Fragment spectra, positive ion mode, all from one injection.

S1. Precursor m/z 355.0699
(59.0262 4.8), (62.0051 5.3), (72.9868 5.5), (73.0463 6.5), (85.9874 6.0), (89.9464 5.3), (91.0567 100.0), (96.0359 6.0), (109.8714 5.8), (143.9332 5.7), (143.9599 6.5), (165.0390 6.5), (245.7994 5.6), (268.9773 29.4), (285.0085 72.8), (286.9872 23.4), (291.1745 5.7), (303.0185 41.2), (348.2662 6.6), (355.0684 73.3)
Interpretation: Reads as siloxane background ion. Estimated probability 0.95. RT = 0.1 min

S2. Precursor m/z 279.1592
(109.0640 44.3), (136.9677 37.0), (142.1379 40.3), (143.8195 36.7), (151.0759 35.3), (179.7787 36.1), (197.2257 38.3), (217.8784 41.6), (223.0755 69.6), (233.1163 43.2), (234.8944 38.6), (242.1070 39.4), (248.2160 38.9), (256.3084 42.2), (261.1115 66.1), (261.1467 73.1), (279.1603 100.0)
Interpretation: Neutral losses: H2O to 261.1467, C2H6O to 233.1163. Best ion formula, uncertain: C16H23O4+. RT = 0.3 min

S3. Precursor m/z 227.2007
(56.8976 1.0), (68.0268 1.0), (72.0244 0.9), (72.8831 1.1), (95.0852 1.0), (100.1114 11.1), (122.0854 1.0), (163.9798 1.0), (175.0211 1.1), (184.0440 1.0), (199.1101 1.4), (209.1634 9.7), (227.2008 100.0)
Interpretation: Small ions: 95.0852 C7H11+. RT = 0.3 min

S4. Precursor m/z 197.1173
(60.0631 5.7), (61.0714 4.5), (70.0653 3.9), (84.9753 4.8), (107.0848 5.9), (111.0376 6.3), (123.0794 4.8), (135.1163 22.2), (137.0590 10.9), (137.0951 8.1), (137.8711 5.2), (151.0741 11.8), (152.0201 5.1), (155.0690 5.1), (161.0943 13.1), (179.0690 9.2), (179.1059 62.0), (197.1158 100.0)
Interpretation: Neutral losses: H2O to 179.1059, C2H6O to 151.0741, C2H4O2 to 137.0951. [M+H]+ of C11H16O3; probably Loliolide, CC1(C)CC(O)CC2(C)OC(=O)C=C12 or a near isomer. Estimated probability 0.80. RT = 0.4 min.
Possible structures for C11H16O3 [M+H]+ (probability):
Loliolide, CC1(C)CC(O)CC2(C)OC(=O)C=C12, p=0.42
none of these, p=0.58

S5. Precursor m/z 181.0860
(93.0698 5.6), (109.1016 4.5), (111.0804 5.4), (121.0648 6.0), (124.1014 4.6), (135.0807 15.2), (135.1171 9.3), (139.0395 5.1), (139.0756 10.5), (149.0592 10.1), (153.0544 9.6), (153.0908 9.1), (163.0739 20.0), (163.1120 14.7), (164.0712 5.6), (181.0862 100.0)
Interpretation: Neutral losses: H2O to 163.0739, CH4O to 149.0592, C2H2O to 139.0756, CH2O2 to 135.0807. Composition C10H13O3+; not identified further. This scan alone may not settle the call. Estimated probability 0.97. RT = 0.4 min

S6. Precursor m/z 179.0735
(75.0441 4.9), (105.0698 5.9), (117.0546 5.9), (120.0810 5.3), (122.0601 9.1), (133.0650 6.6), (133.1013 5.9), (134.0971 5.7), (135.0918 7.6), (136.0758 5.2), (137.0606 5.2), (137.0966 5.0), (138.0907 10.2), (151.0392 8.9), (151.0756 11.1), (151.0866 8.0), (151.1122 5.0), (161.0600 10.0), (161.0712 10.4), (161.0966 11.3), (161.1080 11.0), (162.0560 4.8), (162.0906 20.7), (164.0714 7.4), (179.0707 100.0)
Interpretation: Small ions: 75.0441 C3H7O2+. RT = 0.6 min

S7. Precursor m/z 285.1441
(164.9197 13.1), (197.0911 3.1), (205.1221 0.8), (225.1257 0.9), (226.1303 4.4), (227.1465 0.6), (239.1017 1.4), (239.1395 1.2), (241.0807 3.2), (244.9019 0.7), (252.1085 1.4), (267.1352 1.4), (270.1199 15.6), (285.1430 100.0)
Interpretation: Likely Palythene, CC=CNC1=C(OC)C(=NCC(=O)O)CC(O)(CO)C1 (C13H20N2O5, [M+H]+). Estimated probability 0.74. RT = 0.7 min.
Possible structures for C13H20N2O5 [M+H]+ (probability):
Palythene, CC=CNC1=C(OC)C(=NCC(=O)O)CC(O)(CO)C1, p=0.74
none of these, p=0.26

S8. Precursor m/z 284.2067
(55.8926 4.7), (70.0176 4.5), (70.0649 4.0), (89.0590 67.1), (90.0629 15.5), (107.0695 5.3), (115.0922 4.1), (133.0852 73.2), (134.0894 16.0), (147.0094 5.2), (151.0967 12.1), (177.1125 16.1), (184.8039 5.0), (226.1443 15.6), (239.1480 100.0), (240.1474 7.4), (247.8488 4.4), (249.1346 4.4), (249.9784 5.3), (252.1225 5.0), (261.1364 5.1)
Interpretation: Neutral losses: C2H7N to 239.1480. Ion C12H30NO6+, likely [M+NH4]+ of C12H26O6; structure open. This scan alone may not settle the call. Estimated probability 0.81. RT = 0.7 min

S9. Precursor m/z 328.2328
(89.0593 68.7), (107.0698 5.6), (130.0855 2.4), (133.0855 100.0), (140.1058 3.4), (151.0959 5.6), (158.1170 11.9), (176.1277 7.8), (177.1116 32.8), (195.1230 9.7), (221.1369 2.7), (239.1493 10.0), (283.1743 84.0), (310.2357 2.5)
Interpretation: Neutral losses: C2H7N to 283.1743. Peaks explained: 283.1743 C12H27O7+, 133.0855 C6H13O3+, 89.0593 C4H9O2+. [M+NH4]+ of C14H30O7; best candidate, uncertain: CCOCCOCCOCCOCCOCCOCCO. Estimated probability 0.62. RT = 0.7 min.
Possible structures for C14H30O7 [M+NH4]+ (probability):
CCOCCOCCOCCOCCOCCOCCO, p=0.62
none of these, p=0.38

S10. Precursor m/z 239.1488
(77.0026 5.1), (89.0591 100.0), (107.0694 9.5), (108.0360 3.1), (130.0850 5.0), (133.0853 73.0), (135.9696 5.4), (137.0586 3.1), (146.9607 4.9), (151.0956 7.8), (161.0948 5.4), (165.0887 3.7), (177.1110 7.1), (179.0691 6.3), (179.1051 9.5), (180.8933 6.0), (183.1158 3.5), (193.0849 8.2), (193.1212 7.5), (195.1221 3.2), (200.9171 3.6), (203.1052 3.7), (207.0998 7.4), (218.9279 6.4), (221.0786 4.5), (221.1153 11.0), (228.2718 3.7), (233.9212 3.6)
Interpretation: [M+H]+ of C10H22O6; a weak lead is pentaethylene glycol, OCCOCCOCCOCCOCCO or something close to it. This scan alone may not settle the call. Estimated probability 0.54. RT = 0.7 min.
Possible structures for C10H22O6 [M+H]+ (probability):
pentaethylene glycol, OCCOCCOCCOCCOCCO, p=0.39
none of these, p=0.61

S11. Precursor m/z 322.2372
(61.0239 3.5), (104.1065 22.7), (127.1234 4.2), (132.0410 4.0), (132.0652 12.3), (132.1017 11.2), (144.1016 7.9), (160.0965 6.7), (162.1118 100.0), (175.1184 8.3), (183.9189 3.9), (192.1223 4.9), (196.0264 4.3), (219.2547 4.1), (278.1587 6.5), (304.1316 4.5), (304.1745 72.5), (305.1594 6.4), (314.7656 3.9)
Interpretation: Composition C19H32NO3+; not identified further. This scan alone may not settle the call. Estimated probability 0.92. RT = 0.8 min.
Possible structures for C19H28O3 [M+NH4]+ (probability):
6beta-hydroxytestosterone, CC12CCC(=O)C=C1C(O)CC1C2CCC2(C)C(O)CCC12, p=0.11
11beta,17beta-dihydroxyandrost-4-ene-3-one, CC12CCC(=O)C=C1CCC1C2C(O)CC2(C)C(O)CCC12, p=0.04
none of these, p=0.85

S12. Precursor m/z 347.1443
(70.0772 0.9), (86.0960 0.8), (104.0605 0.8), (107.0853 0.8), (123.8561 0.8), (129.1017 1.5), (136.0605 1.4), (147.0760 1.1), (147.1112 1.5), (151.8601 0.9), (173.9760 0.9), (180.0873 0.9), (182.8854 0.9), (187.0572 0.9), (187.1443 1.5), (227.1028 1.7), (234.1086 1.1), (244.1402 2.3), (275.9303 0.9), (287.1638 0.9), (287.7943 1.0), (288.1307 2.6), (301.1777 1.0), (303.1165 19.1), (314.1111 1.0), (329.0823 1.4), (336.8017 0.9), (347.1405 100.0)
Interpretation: Small ions: 147.0760 C5H11N2O3+, 129.1017 C6H13N2O+. Formula candidates: C14H23N2O8+ 0.10. RT = 0.8 min

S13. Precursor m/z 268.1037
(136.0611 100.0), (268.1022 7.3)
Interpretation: Neutral losses: C5H8O4 to 136.0611. Ion C10H14N5O4+, likely [M+H]+ of C10H13N5O4; structure open. Estimated probability 0.78. RT = 0.9 min.
Possible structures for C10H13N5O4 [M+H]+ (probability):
Adenosine, Nc1ncnc2c1ncn2C1OC(CO)C(O)C1O, p=0.30
2-(hydroxymethyl)-5-(2-imino-1H-purin-9-yl)oxolane-3,4-diol, N=c1nc2c(c[nH]1)ncn2C1OC(CO)C(O)C1O, p=0.07
none of these, p=0.63

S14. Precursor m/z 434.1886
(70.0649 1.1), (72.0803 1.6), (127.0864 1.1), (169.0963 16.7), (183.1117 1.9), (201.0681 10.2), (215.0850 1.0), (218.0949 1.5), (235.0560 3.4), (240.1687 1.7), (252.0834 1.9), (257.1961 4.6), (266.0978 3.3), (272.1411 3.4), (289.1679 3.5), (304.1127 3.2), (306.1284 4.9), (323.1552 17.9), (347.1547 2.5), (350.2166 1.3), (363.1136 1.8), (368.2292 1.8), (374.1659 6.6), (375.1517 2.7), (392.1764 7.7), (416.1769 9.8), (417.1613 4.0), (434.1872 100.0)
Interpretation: Neutral losses: NH3 to 417.1613, H2O to 416.1769, C2H2O to 392.1764, C2H4O2 to 374.1659. Ion C17H32N5O4S2+, likely [M+H]+ of C17H31N5O4S2; structure open. This scan alone may not settle the call. Estimated probability 0.81. RT = 1.0 min

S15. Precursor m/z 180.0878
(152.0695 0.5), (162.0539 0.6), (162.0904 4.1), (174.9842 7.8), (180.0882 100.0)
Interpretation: Best ion formula, uncertain: C7H10N5O+. This spectrum alone may not be enough to confirm it. RT = 1.0 min

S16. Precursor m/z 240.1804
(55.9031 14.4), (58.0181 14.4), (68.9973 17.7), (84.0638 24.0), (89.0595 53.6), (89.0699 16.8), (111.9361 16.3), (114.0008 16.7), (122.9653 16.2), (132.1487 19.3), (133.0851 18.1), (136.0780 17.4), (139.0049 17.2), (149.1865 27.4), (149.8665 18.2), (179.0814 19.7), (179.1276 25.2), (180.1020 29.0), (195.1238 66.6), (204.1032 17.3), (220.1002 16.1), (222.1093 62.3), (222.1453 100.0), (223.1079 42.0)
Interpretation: Composition C10H26NO5+; not identified further. This scan alone may not settle the call. RT = 1.0 min

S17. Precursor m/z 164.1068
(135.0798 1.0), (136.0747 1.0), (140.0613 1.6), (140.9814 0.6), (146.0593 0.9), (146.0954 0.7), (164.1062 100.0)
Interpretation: Neutral losses: H2O to 146.0954, C2H4 to 136.0747. Ion C10H14NO+, likely [M+H]+ of C10H13NO; structure open. RT = 1.2 min

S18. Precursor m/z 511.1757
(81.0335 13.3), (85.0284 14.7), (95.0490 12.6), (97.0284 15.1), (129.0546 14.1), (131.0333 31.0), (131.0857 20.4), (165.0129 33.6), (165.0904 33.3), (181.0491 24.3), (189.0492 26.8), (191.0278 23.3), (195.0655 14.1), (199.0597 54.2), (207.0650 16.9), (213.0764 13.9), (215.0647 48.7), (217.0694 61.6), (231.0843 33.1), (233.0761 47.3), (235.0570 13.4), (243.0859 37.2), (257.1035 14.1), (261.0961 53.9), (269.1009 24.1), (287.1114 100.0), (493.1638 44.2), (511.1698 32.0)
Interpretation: Neutral losses: H2O to 493.1638. Small ions: 165.0904 C10H13O2+, 131.0333 C5H7O4+, 97.0284 C5H5O2+, 95.0490 C6H7O+, 85.0284 C4H5O2+, 81.0335 C5H5O+. RT = 1.2 min

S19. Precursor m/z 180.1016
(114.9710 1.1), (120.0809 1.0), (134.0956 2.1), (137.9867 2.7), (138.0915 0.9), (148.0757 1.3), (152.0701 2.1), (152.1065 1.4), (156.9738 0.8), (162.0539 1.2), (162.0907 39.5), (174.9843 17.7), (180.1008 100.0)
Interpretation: Neutral losses: H2O to 162.0907. Fragment formulas: 162.0907 C10H12NO+, 152.0701 C8H10NO2+, 134.0956 C9H12N+. Ion C10H14NO2+, likely [M+H]+ of C10H13NO2; structure open. Estimated probability 0.79. RT = 1.2 min

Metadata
Source given for the study: environmental samples
Mass spectrometer: LTQ Orbitrap Elite
Material: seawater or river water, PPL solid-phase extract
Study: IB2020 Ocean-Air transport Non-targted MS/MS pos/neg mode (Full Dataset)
